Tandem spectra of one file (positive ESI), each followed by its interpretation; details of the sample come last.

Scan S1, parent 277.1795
235.1685 100 C15H23O2+, 277.1789 82 C17H25O3+ precursor, 57.0707 12 C4H9+, 179.1065 5 C11H15O2+
Result: [M+H]+ of C17H24O3; a weak lead is (2,6-ditert-butyl-4-formylphenyl) acetate, CC(=O)Oc1c(C(C)(C)C)cc(C=O)cc1C(C)(C)C or something close to it. Confidence 0.51. It comes off at 75.2 min.
Ranked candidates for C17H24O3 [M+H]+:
  (2,6-ditert-butyl-4-formylphenyl) acetate, CC(=O)Oc1c(C(C)(C)C)cc(C=O)cc1C(C)(C)C 0.33
  (2,4-ditert-butyl-6-formylphenyl) acetate, CC(=O)Oc1c(C=O)cc(C(C)(C)C)cc1C(C)(C)C 0.05
  (3,6-ditert-butyl-2-formylphenyl) acetate, CC(=O)Oc1c(C(C)(C)C)ccc(C(C)(C)C)c1C=O 0.03
  CC(=O)OC=C1C=C(C(C)(C)C)C(=O)C(C(C)(C)C)=C1 0.03
  not listed 0.56

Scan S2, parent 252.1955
252.1950 100 C15H26NO2+ precursor, 211.1435 25, 112.0394 24 C5H6NO2+, 86.0969 16 C5H12N+, 125.0471 3, 98.0603 3 C5H8NO+, 95.0858 2 C7H11+, 234.1845 2 C15H24NO+, 81.0704 2 C6H9+, 207.1739 2 C14H23O+
Result: Composition C15H26NO2+; not identified further. Confidence 1.00. It comes off at 75.2 min.

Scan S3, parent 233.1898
233.1894 100 C16H25O+ precursor, 57.0707 84 C4H9+, 177.1266 33 C12H17O+, 121.0646 17 C8H9O+, 217.1581 7 C15H21O+, 127.8858 3
Result: Likely formula C16H24O ([M+H]+, ion C16H25O+). Confidence 0.85. It comes off at 75.3 min.
Ranked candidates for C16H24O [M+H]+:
  1-(3,5-ditert-butylphenyl)ethanone, CC(=O)c1cc(C(C)(C)C)cc(C(C)(C)C)c1 0.10
  2,6-ditert-butyl-4-ethenylphenol, C=Cc1cc(C(C)(C)C)c(O)c(C(C)(C)C)c1 0.08
  not listed 0.82

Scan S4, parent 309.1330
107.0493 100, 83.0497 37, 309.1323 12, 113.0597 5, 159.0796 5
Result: Tentative formulas, best first: C16H21O6+ (score 0.81, explains 97%). The first would be C16H20O6 as [M+H]+. Under C16H21O6+: main product ions: 159.0796 C11H11O+, 113.0597 C6H9O2+, 107.0493 C7H7O+, 83.0497 C5H7O+. It comes off at 75.4 min.

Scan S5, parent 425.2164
203.0907 100 C9H15O5+, 83.0497 74 C5H7O+, 163.1112 50 C11H15O+, 107.0494 49 C7H7O+, 309.1327 45 C16H21O6+, 149.0592 34 C9H9O2+, 351.1421 15 C18H23O7+, 113.0595 14 C6H9O2+, 365.1942 11 C20H29O6+, 143.0698 9 C7H11O3+
Result: Likely formula C22H32O8 ([M+H]+, ion C22H33O8+). Confidence 0.82. It comes off at 75.4 min.
Ranked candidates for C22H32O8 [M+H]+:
  CC(=O)OCC(CO)(COC(C)=O)COC(=O)CCc1ccc(O)c(C(C)(C)C)c1 (in silico) 0.14
  not listed 0.86

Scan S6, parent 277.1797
235.1686 100 C15H23O2+, 277.1791 83 C17H25O3+ precursor, 57.0707 12 C4H9+, 165.0542 8 C9H9O3+, 236.2003 6, 177.0902 4 C11H13O2+, 179.1070 4 C11H15O2+
Result: Likely formula C17H24O3 ([M+H]+, ion C17H25O3+). Confidence 0.79. It comes off at 75.6 min.
Ranked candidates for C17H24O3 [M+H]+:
  (2,6-ditert-butyl-4-formylphenyl) acetate, CC(=O)Oc1c(C(C)(C)C)cc(C=O)cc1C(C)(C)C 0.32
  (2,4-ditert-butyl-6-formylphenyl) acetate, CC(=O)Oc1c(C=O)cc(C(C)(C)C)cc1C(C)(C)C 0.05
  (3,6-ditert-butyl-2-formylphenyl) acetate, CC(=O)Oc1c(C(C)(C)C)ccc(C(C)(C)C)c1C=O 0.03
  CC(=O)OC=C1C=C(C(C)(C)C)C(=O)C(C(C)(C)C)=C1 0.03
  not listed 0.57

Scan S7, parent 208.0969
120.0807 100 C8H10N+, 166.0857 32 C9H12NO2+, 162.0906 13 C10H12NO+
Result: Likely N-acetylphenylalanine, CC(=O)NC(Cc1ccccc1)C(=O)O or a close isomer (C11H13NO3, [M+H]+). Class: Carboxylic acids and derivatives. Confidence 0.75. It comes off at 75.6 min.
Ranked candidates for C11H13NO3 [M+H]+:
  N-acetylphenylalanine, CC(=O)NC(Cc1ccccc1)C(=O)O 0.46
  not listed 0.54

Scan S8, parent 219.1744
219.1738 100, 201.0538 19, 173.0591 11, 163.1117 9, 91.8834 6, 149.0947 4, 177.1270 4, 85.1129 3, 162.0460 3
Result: Likely formula C15H22O ([M+H]+, ion C15H23O+). It comes off at 75.7 min.

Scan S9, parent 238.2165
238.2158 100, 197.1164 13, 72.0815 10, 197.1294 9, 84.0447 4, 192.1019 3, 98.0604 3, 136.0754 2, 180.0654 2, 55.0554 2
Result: Best ion formula, uncertain: C15H28NO+. It comes off at 75.7 min.

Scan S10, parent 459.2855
175.0862 100 C10H11N2O+, 187.0498 82 C10H7N2O2+, 395.2314 32 C24H31N2O3+, 427.2581 22 C25H35N2O4+, 377.2201 15 C24H29N2O2+, 92.0499 14 C6H6N+, 207.1744 13 C14H23O+, 367.2344 12, 235.1676 12 C15H23O2+, 147.0548 8 C8H7N2O+
Result: Likely formula C26H38N2O5 ([M+H]+, ion C26H39N2O5+). Confidence 0.83. It comes off at 75.8 min.

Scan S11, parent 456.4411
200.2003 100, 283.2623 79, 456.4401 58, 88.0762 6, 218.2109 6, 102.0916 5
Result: Tentative formulas, best first: C28H58NO3+ (score 0.86, explains 86%). The first would be C28H57NO3 as [M+H]+. Under C28H58NO3+: fragment formulas: 283.2623 C18H35O2+, 218.2109 C12H28NO2+, 200.2003 C12H26NO+, 102.0916 C5H12NO+, 88.0762 C4H10NO+. It comes off at 75.8 min.

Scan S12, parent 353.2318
237.1115 100 C13H17O4+, 209.1167 67 C12H17O3+, 255.1221 11 C13H19O5+, 57.0706 5 C4H9+, 293.1731 5 C17H25O4+, 181.0486 4 C9H9O4+
Result: Likely formula C20H32O5 ([M+H]+, ion C20H33O5+). Confidence 0.83. It comes off at 76.0 min.

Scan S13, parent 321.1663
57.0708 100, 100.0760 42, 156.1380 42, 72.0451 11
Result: By mass alone: 72.0451 C3H6NO+, 57.0708 C4H9+. Tentative formulas, best first: C13H25N2O7+ (score 0.29, explains 82%). It comes off at 76.1 min.

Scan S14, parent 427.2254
298.2190 100, 83.0497 65 C5H7O+, 313.1189 54 C15H22O5P+, 371.1608 35 C18H28O6P+, 283.1087 24 C14H20O4P+, 130.0499 17, 227.0459 15 C10H12O4P+, 296.2034 15, 257.0569 9 C11H14O5P+, 175.0153 8 C6H8O4P+
Result: Best ion formula, uncertain: C22H36O6P+. Another ion of the same compound would help confirm this. Confidence 0.50. It comes off at 76.5 min.

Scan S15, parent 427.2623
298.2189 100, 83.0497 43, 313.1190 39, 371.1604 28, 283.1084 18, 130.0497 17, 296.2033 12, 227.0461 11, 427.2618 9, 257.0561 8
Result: Neutral losses: C5H7NO3 to 298.2189. By mass alone: 130.0497 C5H8NO3+. Tentative formulas, best first: C22H39N2O4S+ (score 0.37, explains 83%). It comes off at 76.5 min.

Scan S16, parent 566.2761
248.2001 100 C16H26NO+, 301.0701 43 C16H13O6+, 192.1376 18 C12H18NO+, 530.2510 14 C32H36NO6+, 217.0488 11 C12H9O4+, 512.2421 11 C32H34NO5+, 283.0601 8 C16H11O5+, 356.2222 7 C22H30NO3+, 340.1903 6 C21H26NO3+, 272.2004 5 C18H26NO+
Result: Best ion formula, uncertain: C32H40NO8+. Confidence 0.53. It comes off at 76.6 min.

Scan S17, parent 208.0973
120.0808 100 C8H10N+, 166.0858 26 C9H12NO2+, 162.0910 14 C10H12NO+
Result: Likely N-acetylphenylalanine, CC(=O)NC(Cc1ccccc1)C(=O)O or a close isomer (C11H13NO3, [M+H]+). Confidence 0.75. It comes off at 76.6 min.
Ranked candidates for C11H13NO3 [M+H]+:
  N-acetylphenylalanine, CC(=O)NC(Cc1ccccc1)C(=O)O 0.46
  not listed 0.54

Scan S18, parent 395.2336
377.2211 100 C24H29N2O2+, 269.1527 20 C18H21O2+, 349.2264 9 C23H29N2O+, 359.2091 7 C24H27N2O+
Result: Best ion formula, uncertain: C24H31N2O3+. This scan alone may not settle the call. Confidence 0.81. It comes off at 76.8 min.

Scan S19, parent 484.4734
228.2316 100 C14H30NO+, 283.2624 80 C18H35O2+, 484.4716 73 C30H62NO3+ precursor, 256.2627 21 C16H34NO+, 255.2310 18 C16H31O2+, 88.0762 7 C4H10NO+, 246.2423 6 C14H32NO2+, 102.0915 5 C5H12NO+
Result: Best ion formula, uncertain: C30H62NO3+. Confidence 0.75. It comes off at 76.8 min.

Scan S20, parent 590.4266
89.0602 100, 133.0857 47, 247.2045 34 C17H27O+, 291.2320 29 C19H31O2+, 121.0646 24 C8H9O+, 71.0862 24 C5H11+, 57.0708 19 C4H9+, 85.1018 19 C6H13+, 165.0912 13 C10H13O2+, 91.8839 11
Result: [M+NH4]+ of C31H56O9; a weak lead is CCCCCCCCCc1ccc(OCCOCCOCCOCCOCCOCCOCCOCCO)cc1 or something close to it. Class: Phenol ethers. Confidence 0.53. It comes off at 76.8 min.
Ranked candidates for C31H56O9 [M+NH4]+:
  CCCCCCCCCc1ccc(OCCOCCOCCOCCOCCOCCOCCOCCO)cc1 0.42
  CCCCCCC(C)(C)c1ccc(OCCOCCOCCOCCOCCOCCOCCOCCO)cc1 0.07
  CCC(C)CCC(CC)c1ccc(OCCOCCOCCOCCOCCOCCOCCOCCO)cc1 0.03
  not listed 0.48

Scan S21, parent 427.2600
409.2478 100 C25H33N2O3+, 427.2586 58 C25H35N2O4+ precursor, 349.2267 40 C23H29N2O+, 177.0655 21 C9H9N2O2+, 249.1840 20 C16H25O2+, 92.0500 18 C6H6N+, 399.2649 14 C24H35N2O3+, 367.2365 10 C23H31N2O2+, 395.2327 10 C24H31N2O3+, 381.2533 10 C24H33N2O2+
Result: Best ion formula, uncertain: C25H35N2O4+. Confidence 0.86. It comes off at 76.9 min.

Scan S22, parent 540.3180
245.1014 100 C11H17O6+, 351.1429 83 C18H23O7+, 219.1739 46 C15H23O+, 83.0497 20 C5H7O+, 107.0493 18 C7H7O+, 407.2076 12 C22H31O7+, 163.1113 10 C11H15O+, 205.1226 8 C13H17O2+, 149.0595 7 C9H9O2+, 59.0499 4 C3H7O+
Result: Likely formula C28H42O9 ([M+NH4]+, ion C28H46NO9+). Confidence 0.81. It comes off at 77.0 min.
Ranked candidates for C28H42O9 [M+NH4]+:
  CC(=O)OCC(COC(C)=O)(COC(C)=O)COC(=O)CCc1cc(C(C)(C)C)c(O)c(C(C)(C)C)c1 (in silico) 0.20
  not listed 0.80

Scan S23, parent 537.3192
283.2622 100 C18H35O2+, 370.3299 33 C22H44NO3+, 194.0092 20 C9H8NS2+
Result: Likely formula C29H48N2O3S2 ([M+H]+, ion C29H49N2O3S2+). Confidence 0.72. It comes off at 77.1 min.
Ranked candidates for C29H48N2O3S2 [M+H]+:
  CCCCCCCCCCCCCCCC(=O)OCCN(CCO)CCSc1nc2ccccc2s1 (in silico) 0.23
  not listed 0.77

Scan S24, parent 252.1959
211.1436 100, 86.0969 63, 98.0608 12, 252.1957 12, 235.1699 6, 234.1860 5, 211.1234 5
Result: Best ion formula, uncertain: C15H26NO2+. This scan alone may not settle the call. Some main peaks are unassigned, so the spectrum may be mixed. It comes off at 77.1 min.

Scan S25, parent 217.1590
129.0697 100 C10H9+, 199.0754 35, 91.0548 19 C7H7+, 147.0800 17 C10H11O+, 217.1578 13 C15H21O+ precursor, 143.0850 12 C11H11+, 171.0803 10, 175.0748 9, 203.0447 7, 91.8774 6
Result: [M+H]+ of C15H20O; a weak lead is alpha-hexylcinnamaldehyde, CCCCCCC(C=O)=Cc1ccccc1 or something close to it. Confidence 0.52. It comes off at 77.2 min.
Ranked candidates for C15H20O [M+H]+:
  alpha-hexylcinnamaldehyde, CCCCCCC(C=O)=Cc1ccccc1 0.42
  not listed 0.58

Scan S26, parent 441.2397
423.2267 100 C25H31N2O4+, 441.2372 70 C25H33N2O5+ precursor, 106.0290 56 C6H4NO+, 409.2112 16 C24H29N2O4+, 391.1998 15 C24H27N2O3+, 275.0655 10 C13H11N2O5+, 130.0800 9, 363.2076 9 C23H27N2O2+, 226.9560 8, 222.0814 8
Result: Best ion formula, uncertain: C25H33N2O5+. Confidence 0.85. It comes off at 77.2 min.

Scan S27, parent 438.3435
87.0445 100 C4H7O2+, 89.0601 17 C4H9O2+, 85.1016 11 C6H13+, 71.0862 10 C5H11+, 57.0707 7 C4H9+, 396.1736 7, 390.0804 6, 338.0783 6, 89.9920 5
Result: [M+NH4]+ of C22H44O7; a weak lead is CCCCCCCCCCOCCOCCOCCOCCOCCOC(C)=O or something close to it. Confidence 0.67. It comes off at 77.4 min.
Ranked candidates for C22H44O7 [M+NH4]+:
  CCCCCCCCCCOCCOCCOCCOCCOCCOC(C)=O 0.67
  not listed 0.33

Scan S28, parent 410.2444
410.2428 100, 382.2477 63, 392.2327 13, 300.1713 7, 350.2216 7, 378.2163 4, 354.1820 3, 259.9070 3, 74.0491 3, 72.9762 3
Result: Neutral losses: H2O to 392.2327, CO to 382.2477, C2H4O2 to 350.2216. Tentative formulas, best first: C24H32N3O3+ (score 0.74, explains 75%). The first would be C24H31N3O3 as [M+H]+. Under C24H32N3O3+: main product ions: 392.2327 C24H30N3O2+, 382.2477 C23H32N3O2+, 378.2163 C23H28N3O2+, 354.1820 C20H24N3O3+, 350.2216 C22H28N3O+, 300.1713 C17H22N3O2+. It comes off at 77.5 min.

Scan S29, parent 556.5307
283.2624 100 C18H35O2+, 300.2888 94 C18H38NO2+, 556.5284 89 C34H70NO4+ precursor, 494.4914 7 C32H64NO2+, 311.2924 5 C20H39O2+, 272.2584 4 C16H34NO2+, 318.3004 4 C18H40NO3+, 132.1019 4 C6H14NO2+
Result: Best ion formula, uncertain: C34H70NO4+. Confidence 0.73. It comes off at 77.5 min.

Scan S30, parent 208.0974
120.0808 100 C8H10N+, 166.0861 27 C9H12NO2+, 162.0914 10 C10H12NO+
Result: Likely N-acetylphenylalanine, CC(=O)NC(Cc1ccccc1)C(=O)O or a close isomer (C11H13NO3, [M+H]+). Confidence 0.75. It comes off at 78.1 min.
Ranked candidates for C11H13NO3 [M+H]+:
  N-acetylphenylalanine, CC(=O)NC(Cc1ccccc1)C(=O)O 0.46
  not listed 0.54

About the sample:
Source: Streptomyces coelicolor
Acquired on: Diones UltiMate 3000
Preparation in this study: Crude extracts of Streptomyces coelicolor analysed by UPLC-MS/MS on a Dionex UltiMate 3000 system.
Study: Streptomyces data August 2019
Keywords: Streptomyces
Repository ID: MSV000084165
